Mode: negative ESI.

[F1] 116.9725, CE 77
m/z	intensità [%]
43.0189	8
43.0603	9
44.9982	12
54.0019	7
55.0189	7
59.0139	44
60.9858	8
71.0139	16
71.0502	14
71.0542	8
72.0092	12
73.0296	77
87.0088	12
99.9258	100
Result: Formula: undetermined. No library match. The spectrum may be mixed. RT = 372 s

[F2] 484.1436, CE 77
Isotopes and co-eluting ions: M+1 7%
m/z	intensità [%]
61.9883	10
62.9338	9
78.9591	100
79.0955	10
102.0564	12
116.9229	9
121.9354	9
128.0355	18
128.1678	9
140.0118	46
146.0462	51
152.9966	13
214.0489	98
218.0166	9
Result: Low-mass fragments fit 146.0462 C5H8NO4-, 128.0355 C5H6NO3-, 102.0564 C4H8NO2-. Formula: undetermined. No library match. RT = 428 s

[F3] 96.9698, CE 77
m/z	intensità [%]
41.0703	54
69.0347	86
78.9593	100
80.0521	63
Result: Best ion formula, uncertain: CH2ClO3-. Much of the strong signal is not assigned to this ion. The spectrum may be mixed. RT = 372 s

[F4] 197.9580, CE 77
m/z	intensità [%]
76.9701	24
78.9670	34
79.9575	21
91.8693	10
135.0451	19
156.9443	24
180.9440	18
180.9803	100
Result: Likely inorganic or metal-containing ion. The spectrum may be mixed. RT = 628 s

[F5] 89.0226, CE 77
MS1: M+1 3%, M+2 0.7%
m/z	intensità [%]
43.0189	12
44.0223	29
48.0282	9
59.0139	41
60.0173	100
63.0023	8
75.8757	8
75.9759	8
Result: Low-mass fragments fit 59.0139 C2H3O2-, 43.0189 C2H3O-. Formula: undetermined. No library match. RT = 326 s

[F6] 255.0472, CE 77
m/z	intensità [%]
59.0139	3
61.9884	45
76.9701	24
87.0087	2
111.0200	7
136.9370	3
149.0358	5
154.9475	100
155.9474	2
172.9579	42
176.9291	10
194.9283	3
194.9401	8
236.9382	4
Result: Likely inorganic or metal-containing ion. The spectrum may be mixed. RT = 150 s

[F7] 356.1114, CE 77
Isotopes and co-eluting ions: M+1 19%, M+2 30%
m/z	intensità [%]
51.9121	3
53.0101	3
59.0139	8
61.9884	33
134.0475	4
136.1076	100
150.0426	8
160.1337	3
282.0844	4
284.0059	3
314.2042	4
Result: Low-mass fragments fit 59.0139 C2H3O2-. Formula: undetermined. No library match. RT = 304 s

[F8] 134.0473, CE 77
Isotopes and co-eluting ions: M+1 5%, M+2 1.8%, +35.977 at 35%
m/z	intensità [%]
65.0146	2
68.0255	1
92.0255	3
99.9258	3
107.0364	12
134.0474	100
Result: [M-H]- of C5H5N5, probably Adenine, Nc1nc[nH]c2ncnc1-2. RT = 219 s.
Peak assignments: 134.0474: C5H4N5- (precursor); 107.0364: C4H3N4- (HCN lost); 92.0255: C4H2N3- (CH2N2 lost); 65.0146: C3HN2- (C2H3N3 lost)
Possible structures for C5H5N5 [M-H]- (probability): Adenine, Nc1nc[nH]c2ncnc1-2: 75%; something else: 25%

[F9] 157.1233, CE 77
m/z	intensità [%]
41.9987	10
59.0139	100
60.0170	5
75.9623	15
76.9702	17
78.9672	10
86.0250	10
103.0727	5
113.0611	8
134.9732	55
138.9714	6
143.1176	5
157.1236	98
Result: Likely formula C9H18O2 ([M-H]-, ion C9H17O2-). The spectrum may be mixed. RT = 719 s

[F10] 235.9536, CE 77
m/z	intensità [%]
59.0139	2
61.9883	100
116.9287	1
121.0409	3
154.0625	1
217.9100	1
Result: Candidate ion formulas, none certain: C5H3ClN3O4S- 0.20. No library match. RT = 581 s

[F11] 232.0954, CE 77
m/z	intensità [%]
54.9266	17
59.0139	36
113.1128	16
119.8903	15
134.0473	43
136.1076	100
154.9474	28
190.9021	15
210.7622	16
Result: Low-mass fragments fit 134.0473 C5H4N5-, 59.0139 C2H3O2-. Often a marker: 134.0473 (deprotonated adenine); isomers are possible. Formula: undetermined. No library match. RT = 316 s

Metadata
Sample origin: Mus musculus
Acquired on: Thermo orbitrap exploris 240
Preparation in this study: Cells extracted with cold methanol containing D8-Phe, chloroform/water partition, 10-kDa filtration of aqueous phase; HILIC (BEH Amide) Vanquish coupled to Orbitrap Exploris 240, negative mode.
Study design: Differentiated mouse brown adipocytes, control (empty vector) and MBC knockout, were traced with 13C-labelled branched-chain amino acids (Leu, Ile, Val) to follow carbon flux. Cells were collected at 2, 6 and 24 h after switching to the tracer medium, with unlabeled control cells.
Sample metadata: genotype: MBC knockout; treatment: 13C-labelled BCAA (Leu, Ile, Val) tracer; material: differentiated brown adipocytes; time: 2 h
Project: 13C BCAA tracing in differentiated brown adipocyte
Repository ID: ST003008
